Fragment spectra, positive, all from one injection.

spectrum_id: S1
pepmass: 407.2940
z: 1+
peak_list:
- [71.0491, 100.0, "C4H7O+"]
- [267.1739, 36.6, "C19H23O+"]
- [173.0958, 25.8, "C12H13O+"]
- [154.0496, 25.2]
- [407.2922, 20.5, "C28H39O2+ precursor"]
- [210.1122, 19.0]
- [123.1166, 12.5, "C9H15+"]
- [95.0854, 8.6, "C7H11+"]
- [81.0698, 8.2, "C6H9+"]
- [69.0699, 7.3, "C5H9+"]
- [171.0802, 6.7, "C12H11O+"]
- [263.1425, 5.5, "C19H19O+"]
- [225.1271, 5.1, "C16H17O+"]
- [211.1123, 4.9, "C15H15O+"]
- [223.1475, 4.6, "C17H19+"]
- [268.1773, 4.5]
- [199.1115, 4.4, "C14H15O+"]
- [239.1426, 4.0]
- [83.0854, 3.8]
- [237.1270, 3.7]
- [249.1634, 3.7]
- [107.0853, 3.6]
- [71.0855, 3.5]
- [264.1498, 3.4]
- [389.2831, 3.3]
- [141.1271, 3.1]
ID: Ion formula C28H39O2+; adduct and structure open. Likely class: Steroids and steroid derivatives. This scan alone may not settle the call. Retention time: 475 s.

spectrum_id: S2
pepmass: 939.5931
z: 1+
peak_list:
- [481.2912, 100.0, "C28H42NaO5+"]
- [355.2234, 18.7, "C21H32NaO3+"]
- [482.2946, 13.2]
ID: C56H84NaO10+; most likely C28H42O5 as [2M+Na]+. No structure assigned. Likely class: Prenol lipids. Another ion of the same compound would help confirm this. Retention time: 478 s.

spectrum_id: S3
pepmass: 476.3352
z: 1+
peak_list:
- [315.2309, 100.0, "C21H31O2+"]
- [304.2631, 48.0, "C20H34NO+"]
- [69.0699, 45.1, "C5H9+"]
- [149.1325, 38.4, "C11H17+"]
- [325.2734, 38.1, "C20H37O3+"]
- [95.0854, 36.0, "C7H11+"]
- [81.0698, 32.6, "C6H9+"]
- [307.2625, 32.6, "C20H35O2+"]
- [333.2408, 30.9, "C21H33O3+"]
- [191.1068, 28.1, "C12H15O2+"]
- [109.1010, 23.5, "C8H13+"]
- [57.0701, 22.8, "C4H9+"]
- [83.0854, 20.5, "C6H11+"]
- [67.0543, 19.6, "C5H7+"]
- [107.0857, 18.6, "C8H11+"]
- [161.1325, 17.0, "C12H17+"]
- [435.2793, 15.7]
- [121.1011, 15.3, "C9H13+"]
- [219.2102, 14.7, "C16H27+"]
- [97.1013, 14.7, "C7H13+"]
- [173.1323, 14.5, "C13H17+"]
- [93.0698, 13.9, "C7H9+"]
- [135.1169, 12.9, "C10H15+"]
- [123.1169, 12.7, "C9H15+"]
- [236.0886, 12.5]
- [316.2351, 12.2]
- [363.1716, 12.0]
- [163.1480, 11.3, "C12H19+"]
ID: Tentative composition C28H46NO5+. Retention time: 480 s.

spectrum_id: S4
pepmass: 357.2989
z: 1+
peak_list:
- [315.2312, 100.0]
- [95.0854, 80.7, "C7H11+"]
- [121.1010, 79.9, "C9H13+"]
- [265.2522, 76.5, "C18H33O+ (C3H8O3 lost)"]
- [69.0699, 68.1, "C5H9+"]
- [135.1167, 67.8, "C10H15+"]
- [247.2416, 65.5, "C18H31+"]
- [81.0698, 62.7, "C6H9+"]
- [339.2882, 60.2, "C21H39O3+ (H2O lost)"]
- [316.2345, 59.9]
- [83.0854, 59.2, "C6H11+"]
- [109.1011, 52.1, "C8H13+"]
- [97.1011, 43.2, "C7H13+"]
- [149.1323, 37.9, "C11H17+"]
- [107.0854, 36.7, "C8H11+"]
- [67.0542, 33.9, "C5H7+"]
- [93.0698, 28.3, "C7H9+"]
- [123.1166, 26.7, "C9H15+"]
- [57.0701, 26.5, "C4H9+"]
- [163.1478, 22.8, "C12H19+"]
- [71.0855, 22.2, "C5H11+"]
- [55.0545, 20.3, "C4H7+"]
- [111.1167, 19.9, "C8H15+"]
- [214.1070, 17.2]
- [97.0647, 17.0, "C6H9O+"]
- [85.1011, 13.7, "C6H13+"]
- [79.0541, 13.7, "C6H7+"]
- [137.1324, 12.4, "C10H17+"]
ID: Ion formula C21H41O4+; adduct and structure open. Retention time: 481 s.

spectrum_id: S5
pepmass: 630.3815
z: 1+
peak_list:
- [630.3801, 100.0, "C31H53N5NaO7+ precursor"]
- [353.2292, 21.1]
- [235.0574, 16.4, "C10H12NaO5+"]
- [337.2345, 4.5]
- [236.0606, 3.7]
- [602.3862, 3.1, "C30H53N5NaO6+ (CO lost)"]
- [351.2132, 2.1]
- [95.0855, 2.0, "C7H11+"]
- [81.0699, 2.0, "C6H9+"]
- [335.2186, 1.9, "C18H32NaO4+"]
- [301.1878, 1.6, "C16H26N2NaO2+"]
- [324.1875, 1.4]
- [67.0541, 1.4, "C5H7+"]
- [611.4257, 1.3]
- [360.2236, 1.3, "C15H30N5O5+"]
- [69.0698, 1.2, "C5H9+"]
- [89.0593, 1.2]
- [197.0888, 1.2, "C7H14N2NaO3+"]
- [613.4391, 1.0]
- [121.1010, 1.0, "C9H13+"]
- [109.1009, 1.0, "C8H13+"]
- [83.0852, 1.0, "C6H11+"]
- [333.2023, 0.9]
- [236.1476, 0.9, "C9H19N5NaO+"]
- [93.0696, 0.9, "C7H9+"]
- [57.0699, 0.9, "C4H9+"]
- [123.1167, 0.8]
- [603.3889, 0.8]
ID: C31H53N5NaO7+; most likely C31H53N5O7 as [M+Na]+. No structure assigned. This scan alone may not settle the call. Retention time: 482 s.

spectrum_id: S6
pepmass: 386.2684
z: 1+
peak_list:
- [214.1070, 100.0]
- [386.2680, 91.2, "C24H36NO3+ precursor"]
- [368.2577, 57.8, "C24H34NO2+ (H2O lost)"]
- [170.1172, 50.3, "C9H16NO2+"]
- [173.1322, 33.7, "C13H17+"]
- [196.1330, 23.2, "C11H18NO2+"]
- [95.0854, 17.3, "C7H11+"]
- [191.1791, 15.8, "C14H23+"]
- [81.0698, 14.8, "C6H9+"]
- [107.0853, 13.3, "C8H11+"]
- [109.1012, 12.4, "C8H13+"]
- [120.0573, 11.9, "C8H8O+•"]
- [181.0490, 11.1]
- [121.1011, 10.8, "C9H13+"]
- [175.1478, 10.6, "C13H19+"]
- [119.0853, 10.5, "C9H11+"]
- [123.1166, 10.1, "C9H15+"]
- [369.2599, 9.7]
- [199.1478, 9.6, "C15H19+"]
- [135.1165, 9.2, "C10H15+"]
- [109.0647, 9.1, "C7H9O+"]
- [147.1166, 8.5, "C11H15+"]
- [182.1174, 8.4, "C10H16NO2+"]
- [196.0964, 8.3, "C10H14NO3+"]
- [93.0698, 7.6, "C7H9+"]
- [145.1010, 7.2, "C11H13+"]
- [344.2246, 7.0]
- [187.1478, 6.4, "C14H19+"]
ID: C24H36NO3+; most likely C24H35NO3 as [M+H]+. No structure assigned. Retention time: 483 s.

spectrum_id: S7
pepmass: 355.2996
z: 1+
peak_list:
- [355.2986, 100.0, "C25H39O+ precursor"]
- [315.2310, 57.8]
- [95.0854, 18.8, "C7H11+"]
- [81.0698, 16.6, "C6H9+"]
- [149.1322, 12.7, "C11H17+"]
- [107.0853, 12.2, "C8H11+"]
- [109.1010, 11.7, "C8H13+"]
- [121.1009, 11.3, "C9H13+"]
- [135.1166, 10.9, "C10H15+"]
- [337.2883, 10.2, "C25H37+ (H2O lost)"]
- [147.1165, 9.6, "C11H15+"]
- [69.0698, 9.1, "C5H9+"]
- [123.1166, 9.1, "C9H15+"]
- [161.1322, 8.9, "C12H17+"]
- [159.1165, 8.2, "C12H15+"]
- [93.0697, 8.1, "C7H9+"]
- [297.2570, 7.6, "C22H33+ (C3H6O lost)"]
- [201.1634, 7.5, "C15H21+"]
- [133.1009, 7.3, "C10H13+"]
- [187.1479, 7.2, "C14H19+"]
- [231.1740, 6.7, "C16H23O+"]
- [151.1114, 6.6, "C10H15O+"]
- [163.1478, 6.5, "C12H19+"]
- [119.0854, 6.2, "C9H11+"]
- [189.1635, 6.2, "C14H21+"]
- [175.1478, 5.7, "C13H19+"]
- [105.0697, 5.6, "C8H9+"]
- [173.1321, 5.6, "C13H17+"]
ID: Ion formula C25H39O+; adduct and structure open. Retention time: 484 s.

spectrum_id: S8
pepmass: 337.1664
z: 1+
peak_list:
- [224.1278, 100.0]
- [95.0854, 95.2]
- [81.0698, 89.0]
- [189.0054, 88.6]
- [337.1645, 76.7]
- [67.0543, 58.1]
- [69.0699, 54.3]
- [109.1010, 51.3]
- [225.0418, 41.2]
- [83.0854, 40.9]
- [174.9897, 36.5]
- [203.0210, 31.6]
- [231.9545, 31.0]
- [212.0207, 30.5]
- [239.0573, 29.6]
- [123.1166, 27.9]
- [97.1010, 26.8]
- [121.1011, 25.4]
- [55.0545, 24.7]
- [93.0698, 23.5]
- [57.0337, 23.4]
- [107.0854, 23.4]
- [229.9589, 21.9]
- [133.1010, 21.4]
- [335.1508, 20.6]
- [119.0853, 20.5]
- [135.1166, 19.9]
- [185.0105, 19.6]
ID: Likely metal adduct ion. Retention time: 484 s.

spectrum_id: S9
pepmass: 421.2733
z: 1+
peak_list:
- [393.2780, 100.0, "C27H37O2+ (CO lost)"]
- [69.0698, 70.0, "C5H9+"]
- [340.3200, 64.2]
- [366.3354, 59.9]
- [283.2628, 53.7]
- [128.1068, 36.2]
- [95.0853, 31.7, "C7H11+"]
- [165.0908, 24.5, "C10H13O2+"]
- [83.0854, 24.2, "C6H11+"]
- [375.2672, 21.3, "C27H35O+ (CH2O2 lost)"]
- [81.0697, 20.6, "C6H9+"]
- [251.1425, 19.8, "C18H19O+"]
- [394.2807, 19.1]
- [123.1165, 16.9, "C9H15+"]
- [249.1272, 16.0, "C18H17O+"]
- [223.1114, 16.0, "C16H15O+"]
- [57.0701, 15.4, "C4H9+"]
- [109.1010, 15.1, "C8H13+"]
- [173.0957, 14.9, "C12H13O+"]
- [211.1111, 13.0, "C15H15O+"]
- [305.1889, 12.4, "C22H25O+"]
- [107.0853, 12.4, "C8H11+"]
- [102.0913, 12.1]
- [267.1360, 11.1]
- [121.1010, 11.0, "C9H13+"]
- [55.0545, 10.4, "C4H7+"]
- [71.0854, 9.6, "C5H11+"]
- [279.1363, 9.5]
ID: Tentative composition C28H37O3+. Retention time: 485 s.

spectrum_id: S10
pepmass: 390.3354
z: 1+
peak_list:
- [149.0230, 100.0]
- [69.0698, 33.3, "C5H9+"]
- [355.2986, 29.4, "C25H39O+ (H2O + NH3 lost)"]
- [95.0853, 25.3, "C7H11+"]
- [81.0697, 23.5, "C6H9+"]
- [151.0696, 22.6]
- [71.0855, 21.5, "C5H11+"]
- [57.0701, 19.3, "C4H9+"]
- [109.1010, 18.5, "C8H13+"]
- [107.0853, 16.7, "C8H11+"]
- [310.2733, 15.8, "C19H36NO2+ (C6H8 lost)"]
- [121.1010, 13.7, "C9H13+"]
- [167.0335, 13.1]
- [149.1322, 13.0, "C11H17+"]
- [147.1165, 12.6, "C11H15+"]
- [83.0854, 12.2, "C6H11+"]
- [135.1165, 12.0, "C10H15+"]
- [123.1165, 9.9, "C9H15+"]
- [312.2799, 9.6]
- [93.0697, 9.3, "C7H9+"]
- [133.1009, 8.6, "C10H13+"]
- [159.1165, 8.4, "C12H15+"]
- [119.0853, 8.4, "C9H11+"]
- [311.2768, 8.3]
- [105.0696, 8.3, "C8H9+"]
- [161.1319, 8.2, "C12H17+"]
- [201.1634, 8.1, "C15H21+"]
- [149.0741, 8.0]
ID: C25H44NO2+; most likely C25H40O2 as [M+NH4]+. No structure assigned. Retention time: 485 s.

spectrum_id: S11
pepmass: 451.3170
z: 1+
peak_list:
- [451.3178, 100.0, "C28H44NaO3+ precursor"]
- [89.0595, 13.8]
- [150.0648, 8.9]
- [133.0858, 6.9]
- [71.0855, 4.3, "C5H11+"]
- [57.0701, 4.2, "C4H9+"]
- [149.0571, 3.8, "C7H10NaO2+"]
- [435.3667, 3.8]
- [324.2417, 3.7, "C21H33NaO+•"]
- [239.1483, 3.3]
- [85.1011, 3.1, "C6H13+"]
- [311.2940, 3.0, "C20H39O2+"]
- [69.0698, 2.7, "C5H9+"]
- [100.1120, 2.6]
- [123.1166, 2.4, "C9H15+"]
- [368.3523, 2.1]
- [81.0698, 2.1, "C6H9+"]
- [411.2813, 2.0]
- [151.0730, 1.7, "C7H12NaO2+"]
- [95.0854, 1.6, "C7H11+"]
- [83.0853, 1.6, "C6H11+"]
- [177.1120, 1.6]
- [325.2494, 1.5, "C21H34NaO+"]
- [232.0944, 1.4]
- [212.1278, 1.1]
- [409.3116, 1.1]
- [130.0859, 1.1]
- [312.2985, 1.0]
ID: C28H44NaO3+; most likely C28H44O3 as [M+Na]+. No structure assigned. Retention time: 486 s.

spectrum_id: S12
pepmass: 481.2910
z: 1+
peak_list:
- [481.2911, 100.0, "C28H42NaO5+ precursor"]
- [355.2233, 32.4, "C21H32NaO3+"]
- [356.2267, 4.3]
- [396.2491, 2.1]
ID: C28H42NaO5+; most likely C28H42O5 as [M+Na]+. No structure assigned. Likely class: Prenol lipids. Retention time: 486 s.
Possible structures for C28H42O5 [M+Na]+ (probability): 30% Chaxine B, CC(C)C(C)C=CC(C)C1CCC2C(=CC(=O)OC3(C)CCC(O)CC3=O)C(=O)CCC21C | 5% CC(C)C(C)C=CC(C)C1CCC2C(=CC(=O)OC3CCC(C)(O)C(=O)C3)C(=O)CCC21C | 65% not listed

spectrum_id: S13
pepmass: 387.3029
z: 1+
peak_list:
- [149.0740, 100.0, "C5H13N2OS+"]
- [310.2732, 83.5, "C19H36NO2+ (C2H7NS lost)"]
- [387.3051, 47.9, "C21H43N2O2S+ precursor"]
- [102.0370, 23.4, "C4H8NS+"]
- [132.0475, 22.7, "C5H10NOS+"]
- [72.0443, 19.4, "C3H6NO+"]
- [239.2364, 18.3, "C16H31O+"]
- [131.0635, 17.7, "C5H11N2S+"]
- [214.1069, 17.2]
- [78.0371, 13.7, "C2H8NS+"]
- [95.0853, 11.4, "C7H11+"]
- [57.0701, 9.7, "C4H9+"]
- [311.2763, 9.3]
- [71.0854, 9.2, "C5H11+"]
- [114.0370, 8.6, "C5H8NS+"]
- [268.2630, 8.5, "C17H34NO+"]
- [170.1171, 7.7, "C9H16NO2+"]
- [81.0697, 7.1, "C6H9+"]
- [109.1010, 6.8, "C8H13+"]
- [368.2577, 6.8]
- [85.1010, 6.3, "C6H13+"]
- [120.0475, 5.7, "C4H10NOS+"]
- [83.0854, 5.6, "C6H11+"]
- [173.1320, 5.1, "C13H17+"]
- [123.1165, 4.2, "C9H15+"]
- [69.0698, 3.7]
- [369.2572, 3.6]
- [196.1328, 3.5]
ID: C21H43N2O2S+; most likely C21H42N2O2S as [M+H]+. No structure assigned. Retention time: 487 s.
Possible structures for C21H42N2O2S [M+H]+ (probability): 14% CCCCCCCCCCCCCCCC(=O)NCCC(=O)NCCS (in silico) | 86% not listed

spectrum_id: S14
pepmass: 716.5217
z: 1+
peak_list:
- [306.2783, 100.0, "C20H36NO+"]
- [313.2728, 26.5, "C19H37O3+"]
- [575.5013, 25.0, "C37H67O4+"]
- [184.0729, 20.6, "C5H15NO4P+"]
- [282.2784, 19.4, "C18H36NO+"]
- [307.2816, 11.5]
- [95.0853, 10.5, "C7H11+"]
- [81.0697, 9.9, "C6H9+"]
- [57.0701, 7.4, "C4H9+"]
- [71.0854, 6.9, "C5H11+"]
- [67.0542, 6.8, "C5H7+"]
- [576.5049, 6.2]
- [109.1009, 5.8, "C8H13+"]
- [83.0853, 4.8, "C6H11+"]
- [337.2723, 4.6, "C21H37O3+"]
- [85.1010, 4.4, "C6H13+"]
- [69.0698, 4.4, "C5H9+"]
- [123.1165, 3.6]
- [314.2759, 3.1]
ID: Tentative composition C39H75NO8P+. Retention time: 487 s.

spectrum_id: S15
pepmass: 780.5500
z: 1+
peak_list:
- [184.0729, 100.0, "C5H15NO4P+"]
- [146.9814, 25.1]
- [86.0962, 20.2, "C5H12N+"]
- [597.4841, 7.1, "C32H70O7P+"]
- [780.5490, 6.2, "C44H79NO8P+ precursor"]
- [721.4754, 4.5]
- [124.9996, 4.3, "C2H6O4P+"]
ID: Probably PC 36:5, C44H78NO8P, as [M+H]+. Retention time: 487 s.

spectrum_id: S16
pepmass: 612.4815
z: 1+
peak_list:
- [368.3513, 100.0, "C23H46NO2+"]
- [612.4816, 46.3, "C35H66NO7+ precursor"]
- [311.2937, 39.6, "C20H39O2+"]
- [123.1166, 28.8, "C9H15+"]
- [102.0912, 28.3, "C5H12NO+"]
- [369.3545, 12.2]
- [81.0698, 11.0, "C6H9+"]
- [145.0493, 8.9, "C6H9O4+"]
- [84.0806, 5.6, "C5H10N+"]
- [312.2970, 4.6]
- [394.3668, 4.2, "C25H48NO2+"]
- [62.0602, 3.6]
- [95.0853, 3.2]
ID: Tentative composition C35H66NO7+. Retention time: 487 s.
Possible structures for C35H65NO7 [M+H]+ (probability): 20% CCCCCCCCCCCCCCCCCC(=O)OCCN1C(C)(C)CC(OC(=O)CCC(=O)OCCO)CC1(C)C (in silico) | 80% not listed

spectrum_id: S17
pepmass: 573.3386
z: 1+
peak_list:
- [573.3380, 100.0, "C31H50NaO8+ precursor"]
- [219.0623, 11.7, "C10H12NaO4+"]
- [377.2656, 5.4, "C21H38NaO4+"]
- [81.0698, 2.0, "C6H9+"]
- [95.0853, 1.7, "C7H11+"]
- [67.0543, 1.5, "C5H7+"]
- [371.3604, 1.5]
- [370.3574, 1.4]
- [163.0362, 1.3, "C7H8NaO3+"]
- [69.0699, 1.3, "C5H9+"]
- [123.1166, 1.3, "C9H15+"]
- [109.1010, 1.2, "C8H13+"]
- [237.0733, 1.1, "C10H14NaO5+"]
- [119.0852, 1.1, "C9H11+"]
- [372.3636, 0.9]
- [93.0698, 0.9, "C7H9+"]
- [121.1011, 0.9, "C9H13+"]
- [369.3544, 0.9]
- [83.0854, 0.8, "C6H11+"]
- [57.0701, 0.8, "C4H9+"]
- [124.1198, 0.7]
- [102.0912, 0.7]
- [107.0853, 0.7, "C8H11+"]
- [220.0656, 0.6]
- [378.2708, 0.6]
- [135.1165, 0.6, "C10H15+"]
- [71.0854, 0.6, "C5H11+"]
- [79.0540, 0.6, "C6H7+"]
ID: C31H50NaO8+; most likely C31H50O8 as [M+Na]+. No structure assigned. Retention time: 488 s.

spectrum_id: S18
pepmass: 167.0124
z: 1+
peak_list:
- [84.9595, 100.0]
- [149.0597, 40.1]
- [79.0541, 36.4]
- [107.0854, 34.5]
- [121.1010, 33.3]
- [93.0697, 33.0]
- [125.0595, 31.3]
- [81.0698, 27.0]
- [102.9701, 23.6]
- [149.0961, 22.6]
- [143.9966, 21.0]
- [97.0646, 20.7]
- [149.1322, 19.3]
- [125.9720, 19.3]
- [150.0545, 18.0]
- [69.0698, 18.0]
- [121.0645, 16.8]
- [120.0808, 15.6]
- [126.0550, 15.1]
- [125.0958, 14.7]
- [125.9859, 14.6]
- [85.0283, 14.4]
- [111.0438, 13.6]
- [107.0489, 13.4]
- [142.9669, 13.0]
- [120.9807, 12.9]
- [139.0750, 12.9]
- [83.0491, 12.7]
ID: Likely inorganic or metal-containing ion. This scan alone may not settle the call. Retention time: 488 s.

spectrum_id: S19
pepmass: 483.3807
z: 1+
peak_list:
- [483.3786, 100.0, "C30H52NaO3+ precursor"]
- [453.3692, 28.2, "C29H50NaO2+ (CH2O lost)"]
- [454.3729, 4.7]
- [357.2366, 3.0]
- [287.0545, 2.7]
- [198.1122, 1.9]
- [356.2262, 1.6]
ID: Tentative composition C30H52NaO3+. This scan alone may not settle the call. Retention time: 488 s.
Possible structures for C30H52O3 [M+Na]+ (probability): 13% Protopanaxadiol, CC(C)=CCCC(C)(O)C1CCC2(C)C1C(O)CC1C3(C)CCC(O)C(C)(C)C3CCC12C | 87% not listed

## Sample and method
Organism: Alternaria
Mass spectrometer: Q Exactive
Study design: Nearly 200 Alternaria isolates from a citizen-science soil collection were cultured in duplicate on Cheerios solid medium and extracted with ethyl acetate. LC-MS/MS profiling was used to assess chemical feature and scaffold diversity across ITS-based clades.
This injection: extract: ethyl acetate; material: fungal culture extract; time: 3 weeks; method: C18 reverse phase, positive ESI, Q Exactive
Title: Chemical and Genetic Fungal Diversity
Keywords: LCMS, ALTERNARIA
